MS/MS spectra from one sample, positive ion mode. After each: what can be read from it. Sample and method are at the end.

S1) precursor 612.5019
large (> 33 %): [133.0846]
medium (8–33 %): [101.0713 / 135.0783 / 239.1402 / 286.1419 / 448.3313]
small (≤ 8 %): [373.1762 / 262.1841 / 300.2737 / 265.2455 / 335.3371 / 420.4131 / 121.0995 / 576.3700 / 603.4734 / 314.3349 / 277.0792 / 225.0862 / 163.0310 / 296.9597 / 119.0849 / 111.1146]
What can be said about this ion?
Best ion formula, uncertain: C32H70NO9+. This scan alone may not settle the call. Estimated probability 0.69. Observed at 23.7 min.
Fragment ions: m/z 121.0995 C9H13+; m/z 239.1402 C17H19O+
Possible structures for C32H66O9 [M+NH4]+ (probability): CCCCCCCCCCCCCCCCOCCOCCOCCOCCOCCOCCOCCOCCO 0.30; other 0.70

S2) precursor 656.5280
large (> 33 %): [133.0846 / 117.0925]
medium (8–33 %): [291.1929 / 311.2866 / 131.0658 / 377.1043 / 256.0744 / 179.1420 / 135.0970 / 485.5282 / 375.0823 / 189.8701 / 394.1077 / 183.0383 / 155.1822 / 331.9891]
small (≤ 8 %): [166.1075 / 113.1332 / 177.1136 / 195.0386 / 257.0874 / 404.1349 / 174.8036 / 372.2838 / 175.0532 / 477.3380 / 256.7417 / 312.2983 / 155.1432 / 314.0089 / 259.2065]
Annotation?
Best ion formula, uncertain: C34H74NO10+. Observed at 23.7 min.

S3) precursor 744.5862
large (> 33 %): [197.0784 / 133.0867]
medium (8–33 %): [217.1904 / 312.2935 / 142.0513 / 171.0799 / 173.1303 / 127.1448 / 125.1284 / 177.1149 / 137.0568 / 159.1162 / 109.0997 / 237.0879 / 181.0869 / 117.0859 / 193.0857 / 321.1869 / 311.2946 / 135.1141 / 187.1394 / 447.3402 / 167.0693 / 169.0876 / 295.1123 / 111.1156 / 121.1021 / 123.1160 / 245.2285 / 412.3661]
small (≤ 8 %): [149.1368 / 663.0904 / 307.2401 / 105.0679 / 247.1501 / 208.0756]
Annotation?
Best ion formula, uncertain: C42H83NO7P+. This scan alone may not settle the call. Estimated probability 0.76. Observed at 23.8 min.
Fragment ions: m/z 109.0997 C8H13+; m/z 111.1156 C8H15+; m/z 123.1160 C9H15+; m/z 159.1162 C12H15+; m/z 167.0693 C9H11O3+; m/z 171.0799 C12H11O+; m/z 173.1303 C13H17+; m/z 193.0857 C11H13O3+; m/z 197.0784 C10H13O4+; m/z 208.0756 C14H10NO+; m/z 311.2946 C20H39O2+

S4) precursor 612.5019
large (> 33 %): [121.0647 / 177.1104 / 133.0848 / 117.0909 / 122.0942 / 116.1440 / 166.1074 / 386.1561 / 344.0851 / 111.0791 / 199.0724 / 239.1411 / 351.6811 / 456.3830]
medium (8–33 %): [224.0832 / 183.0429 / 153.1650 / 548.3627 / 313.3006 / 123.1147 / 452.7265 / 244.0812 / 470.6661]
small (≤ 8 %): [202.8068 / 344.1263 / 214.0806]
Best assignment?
Composition C32H70NO9+; not identified further. Likely class: Organooxygen compounds. This scan alone may not settle the call. Estimated probability 0.94. Observed at 23.8 min.
Fragment ions: m/z 111.0791 C7H11O+; m/z 117.0909 C6H13O2+; m/z 121.0647 C8H9O+; m/z 123.1147 C9H15+; m/z 166.1074 C6H16NO4+; m/z 239.1411 C17H19O+

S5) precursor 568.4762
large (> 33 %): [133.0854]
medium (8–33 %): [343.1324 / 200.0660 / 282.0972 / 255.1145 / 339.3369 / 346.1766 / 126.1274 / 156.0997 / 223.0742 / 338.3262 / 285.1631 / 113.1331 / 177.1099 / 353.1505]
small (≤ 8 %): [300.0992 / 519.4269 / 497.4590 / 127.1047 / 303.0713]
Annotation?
Best ion formula, uncertain: C30H66NO8+. This scan alone may not settle the call. Observed at 23.8 min.

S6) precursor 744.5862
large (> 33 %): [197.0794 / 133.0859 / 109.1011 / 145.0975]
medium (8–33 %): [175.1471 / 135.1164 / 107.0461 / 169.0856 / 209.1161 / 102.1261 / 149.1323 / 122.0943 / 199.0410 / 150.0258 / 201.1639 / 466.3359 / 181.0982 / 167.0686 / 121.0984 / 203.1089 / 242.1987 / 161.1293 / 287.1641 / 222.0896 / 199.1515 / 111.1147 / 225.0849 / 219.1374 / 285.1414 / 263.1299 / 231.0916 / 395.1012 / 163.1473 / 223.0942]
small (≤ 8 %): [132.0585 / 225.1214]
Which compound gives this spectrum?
Best ion formula, uncertain: C42H83NO7P+. This scan alone may not settle the call. Estimated probability 0.71. Observed at 23.9 min.
Fragment ions: m/z 109.1011 C8H13+; m/z 135.1164 C10H15+; m/z 149.1323 C11H17+; m/z 163.1473 C12H19+; m/z 167.0686 C9H11O3+; m/z 169.0856 C9H13O3+; m/z 175.1471 C13H19+; m/z 181.0982 C7H18O3P+; m/z 197.0794 C10H13O4+; m/z 201.1639 C15H21+; m/z 209.1161 C12H17O3+; m/z 219.1374 C14H19O2+; m/z 223.0942 C12H15O4+; m/z 287.1641 C18H23O3+

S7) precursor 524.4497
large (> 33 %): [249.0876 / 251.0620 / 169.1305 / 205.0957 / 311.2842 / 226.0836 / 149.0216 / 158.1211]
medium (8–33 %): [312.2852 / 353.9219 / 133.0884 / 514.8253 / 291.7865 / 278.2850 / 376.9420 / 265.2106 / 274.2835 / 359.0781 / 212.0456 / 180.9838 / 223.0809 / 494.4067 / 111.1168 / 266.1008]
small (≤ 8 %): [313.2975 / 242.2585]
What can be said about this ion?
Best ion formula, uncertain: C28H62NO7+. This scan alone may not settle the call. Some main peaks are unassigned, so the spectrum may be mixed. Observed at 23.9 min.

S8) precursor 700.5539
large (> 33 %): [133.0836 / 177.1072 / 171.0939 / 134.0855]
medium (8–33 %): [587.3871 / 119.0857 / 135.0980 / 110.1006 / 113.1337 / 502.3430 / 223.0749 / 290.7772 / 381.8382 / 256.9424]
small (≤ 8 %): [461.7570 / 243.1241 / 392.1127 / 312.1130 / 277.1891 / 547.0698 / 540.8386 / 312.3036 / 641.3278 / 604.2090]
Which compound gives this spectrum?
Best ion formula, uncertain: C36H78NO11+. Some main peaks are unassigned, so the spectrum may be mixed. Observed at 23.9 min.

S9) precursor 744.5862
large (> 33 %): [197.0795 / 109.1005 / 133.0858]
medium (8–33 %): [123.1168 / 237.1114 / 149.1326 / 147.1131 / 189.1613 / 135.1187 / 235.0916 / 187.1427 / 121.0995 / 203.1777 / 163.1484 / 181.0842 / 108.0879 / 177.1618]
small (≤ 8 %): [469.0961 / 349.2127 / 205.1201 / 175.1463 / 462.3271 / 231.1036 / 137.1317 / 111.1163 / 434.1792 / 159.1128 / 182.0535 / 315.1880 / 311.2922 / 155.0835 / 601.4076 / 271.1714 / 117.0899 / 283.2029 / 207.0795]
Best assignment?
Best ion formula, uncertain: C42H83NO7P+. This scan alone may not settle the call. Estimated probability 0.75. Observed at 24.0 min.
Fragment ions: m/z 109.1005 C8H13+; m/z 111.1163 C8H15+; m/z 117.0899 C6H13O2+; m/z 121.0995 C9H13+; m/z 123.1168 C9H15+; m/z 137.1317 C10H17+; m/z 149.1326 C11H17+; m/z 163.1484 C12H19+; m/z 175.1463 C13H19+; m/z 177.1618 C13H21+; m/z 181.0842 C10H13O3+; m/z 189.1613 C14H21+; m/z 197.0795 C10H13O4+; m/z 203.1777 C15H23+; m/z 205.1201 C13H17O2+; m/z 207.0795 C15H11O+; m/z 237.1114 C13H17O4+; m/z 311.2922 C20H39O2+

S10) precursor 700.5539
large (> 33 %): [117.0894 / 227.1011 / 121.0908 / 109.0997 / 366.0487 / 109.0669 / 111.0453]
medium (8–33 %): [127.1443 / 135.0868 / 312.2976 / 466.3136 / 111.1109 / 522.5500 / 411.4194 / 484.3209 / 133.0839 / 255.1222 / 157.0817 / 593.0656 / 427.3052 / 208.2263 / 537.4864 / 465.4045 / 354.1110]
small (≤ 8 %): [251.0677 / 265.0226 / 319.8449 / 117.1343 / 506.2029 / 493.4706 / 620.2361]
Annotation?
Composition C36H78NO11+; not identified further. This scan alone may not settle the call. Observed at 24.0 min.

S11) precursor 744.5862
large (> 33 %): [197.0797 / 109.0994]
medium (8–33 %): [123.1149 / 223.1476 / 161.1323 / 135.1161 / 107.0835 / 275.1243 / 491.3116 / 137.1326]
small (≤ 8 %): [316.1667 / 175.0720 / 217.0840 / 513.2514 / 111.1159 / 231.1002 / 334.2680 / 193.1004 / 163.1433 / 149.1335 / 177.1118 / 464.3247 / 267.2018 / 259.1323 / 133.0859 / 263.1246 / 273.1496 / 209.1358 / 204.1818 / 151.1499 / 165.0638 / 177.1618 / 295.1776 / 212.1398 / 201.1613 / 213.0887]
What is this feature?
Tentatively the lipid PA O-39:3 (C42H79O7P, [M+NH4]+). This scan alone may not settle the call. Estimated probability 0.53. Observed at 24.0 min.
Fragment ions: m/z 109.0994 C8H13+; m/z 111.1159 C8H15+; m/z 123.1149 C9H15+; m/z 135.1161 C10H15+; m/z 137.1326 C10H17+; m/z 161.1323 C12H17+; m/z 177.1618 C13H21+; m/z 193.1004 C15H13+; m/z 197.0797 C10H13O4+; m/z 201.1613 C15H21+; m/z 212.1398 C8H23NO3P+; m/z 223.1476 C17H19+; m/z 231.1002 C14H15O3+; m/z 259.1323 C16H19O3+; m/z 263.1246 C15H19O4+; m/z 491.3116 C25H48O7P+

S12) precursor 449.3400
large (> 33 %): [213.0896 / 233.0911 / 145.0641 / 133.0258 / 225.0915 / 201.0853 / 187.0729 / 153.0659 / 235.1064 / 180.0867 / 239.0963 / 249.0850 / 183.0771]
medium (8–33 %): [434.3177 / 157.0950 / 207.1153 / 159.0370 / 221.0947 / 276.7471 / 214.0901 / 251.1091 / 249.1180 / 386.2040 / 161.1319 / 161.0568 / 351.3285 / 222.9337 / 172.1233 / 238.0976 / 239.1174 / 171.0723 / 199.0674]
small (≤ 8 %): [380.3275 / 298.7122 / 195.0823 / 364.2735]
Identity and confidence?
Best ion formula, uncertain: C31H45O2+. This scan alone may not settle the call. Some main peaks are unassigned, so the spectrum may be mixed. Observed at 24.0 min.

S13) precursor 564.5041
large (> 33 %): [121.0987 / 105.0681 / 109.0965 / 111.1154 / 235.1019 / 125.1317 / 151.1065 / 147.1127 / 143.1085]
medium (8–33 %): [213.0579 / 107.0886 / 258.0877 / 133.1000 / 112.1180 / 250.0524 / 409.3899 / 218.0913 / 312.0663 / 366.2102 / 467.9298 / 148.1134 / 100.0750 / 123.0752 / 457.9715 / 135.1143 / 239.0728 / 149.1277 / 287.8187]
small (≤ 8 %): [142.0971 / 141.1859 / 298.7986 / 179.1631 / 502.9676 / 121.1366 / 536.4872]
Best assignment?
Low-mass fragments fit 125.1317 C9H17+, 111.1154 C8H15+. Observed at 24.1 min.

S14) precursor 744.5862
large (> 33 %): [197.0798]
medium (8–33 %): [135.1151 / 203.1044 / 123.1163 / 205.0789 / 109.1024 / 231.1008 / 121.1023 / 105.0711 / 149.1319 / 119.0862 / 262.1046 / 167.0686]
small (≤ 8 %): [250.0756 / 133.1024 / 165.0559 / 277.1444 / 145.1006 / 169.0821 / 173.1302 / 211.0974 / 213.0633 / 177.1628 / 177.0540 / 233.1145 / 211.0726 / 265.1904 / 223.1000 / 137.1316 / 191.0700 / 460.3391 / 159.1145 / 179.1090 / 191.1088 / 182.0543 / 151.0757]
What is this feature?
Best ion formula, uncertain: C42H83NO7P+. This scan alone may not settle the call. Estimated probability 0.74. Observed at 24.1 min.
Fragment ions: m/z 119.0862 C9H11+; m/z 123.1163 C9H15+; m/z 135.1151 C10H15+; m/z 137.1316 C10H17+; m/z 145.1006 C11H13+; m/z 149.1319 C11H17+; m/z 151.0757 C9H11O2+; m/z 167.0686 C9H11O3+; m/z 173.1302 C13H17+; m/z 177.0540 C10H9O3+; m/z 177.1628 C13H21+; m/z 191.0700 C11H11O3+; m/z 197.0798 C10H13O4+; m/z 203.1044 C13H15O2+; m/z 231.1008 C14H15O3+; m/z 233.1145 C14H17O3+; m/z 265.1904 C13H30O3P+

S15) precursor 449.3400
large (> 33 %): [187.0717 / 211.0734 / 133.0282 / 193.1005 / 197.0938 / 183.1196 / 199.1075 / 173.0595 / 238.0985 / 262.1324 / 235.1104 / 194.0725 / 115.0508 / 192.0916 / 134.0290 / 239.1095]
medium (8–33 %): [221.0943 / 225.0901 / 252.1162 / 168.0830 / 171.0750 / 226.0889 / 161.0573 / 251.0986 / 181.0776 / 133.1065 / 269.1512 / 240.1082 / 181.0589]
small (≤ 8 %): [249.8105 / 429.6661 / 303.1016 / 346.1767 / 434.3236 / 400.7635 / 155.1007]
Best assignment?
Best ion formula, uncertain: C31H45O2+. This scan alone may not settle the call. Estimated probability 0.79. Observed at 24.1 min.
Fragment ions: m/z 133.0282 C8H5O2+; m/z 173.0595 C11H9O2+; m/z 193.1005 C15H13+; m/z 197.0938 C14H13O+; m/z 211.0734 C14H11O2+; m/z 221.0943 C16H13O+; m/z 225.0901 C15H13O2+; m/z 235.1104 C17H15O+; m/z 269.1512 C18H21O2+
Possible structures (probability): Phytonadione epoxide, (E,2S,3R)-, CC(=CCC12OC1(C)C(=O)c1ccccc1C2=O)CCCC(C)CCCC(C)CCCC(C)C as [M+H-H2O]+ 0.07; CC(C=CCC(C)CCCC(C)CCCC(C)C)=CC=C1C(=O)c2ccccc2C(=O)C1C as [M+H]+ (in silico) 0.04; other 0.89

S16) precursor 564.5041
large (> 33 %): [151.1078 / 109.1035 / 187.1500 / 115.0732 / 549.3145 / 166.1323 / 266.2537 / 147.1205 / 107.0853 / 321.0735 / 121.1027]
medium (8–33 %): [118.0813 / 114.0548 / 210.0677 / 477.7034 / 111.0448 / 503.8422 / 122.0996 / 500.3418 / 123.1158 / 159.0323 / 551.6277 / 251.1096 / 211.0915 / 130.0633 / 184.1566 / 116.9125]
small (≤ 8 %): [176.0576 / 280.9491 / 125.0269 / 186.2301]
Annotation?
Low-mass fragments fit 114.0548 C5H8NO2+, 111.0448 C6H7O2+, 107.0853 C8H11+. Observed at 24.2 min.

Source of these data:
Species named by the depositors: Environmental
Acquired on: Agilent 6545 LC/Q-TOF
Study design: Ex vivo communities derived from human microbiome samples were incubated with a range of drugs to study microbial drug metabolism. Runs cover drug incubations in several donor communities and in GAM medium with each drug.
Treatment: Dantrolene
Medium: GAM medium
Study: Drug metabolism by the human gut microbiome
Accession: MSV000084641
